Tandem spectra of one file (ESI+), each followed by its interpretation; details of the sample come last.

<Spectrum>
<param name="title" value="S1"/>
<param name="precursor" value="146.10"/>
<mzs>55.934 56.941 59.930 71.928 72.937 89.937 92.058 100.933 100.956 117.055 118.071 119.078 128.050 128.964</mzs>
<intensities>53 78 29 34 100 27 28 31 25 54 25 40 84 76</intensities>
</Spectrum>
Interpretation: Likely inorganic or metal-containing ion. This scan alone may not settle the call. Confidence 0.78. RT 4.2 min.

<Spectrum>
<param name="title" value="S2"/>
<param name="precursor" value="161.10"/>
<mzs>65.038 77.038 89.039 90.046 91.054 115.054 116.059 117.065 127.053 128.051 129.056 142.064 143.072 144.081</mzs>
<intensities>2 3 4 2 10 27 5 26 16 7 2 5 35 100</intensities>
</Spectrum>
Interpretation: Likely inorganic or metal-containing ion. This scan alone may not settle the call. Confidence 0.78. RT 4.2 min.

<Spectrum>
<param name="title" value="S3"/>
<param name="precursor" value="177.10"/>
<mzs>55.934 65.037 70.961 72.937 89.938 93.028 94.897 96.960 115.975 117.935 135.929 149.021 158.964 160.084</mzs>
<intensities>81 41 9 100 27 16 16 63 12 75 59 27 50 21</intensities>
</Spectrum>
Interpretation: Likely inorganic or metal-containing ion. Confidence 0.80. RT 4.2 min.

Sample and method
Mass spectrometer: ABI Sciex 5600 TripleTOF
Preparation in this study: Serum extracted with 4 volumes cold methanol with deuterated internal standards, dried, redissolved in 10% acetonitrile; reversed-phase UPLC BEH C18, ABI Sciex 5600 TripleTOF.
Run type: standard
Run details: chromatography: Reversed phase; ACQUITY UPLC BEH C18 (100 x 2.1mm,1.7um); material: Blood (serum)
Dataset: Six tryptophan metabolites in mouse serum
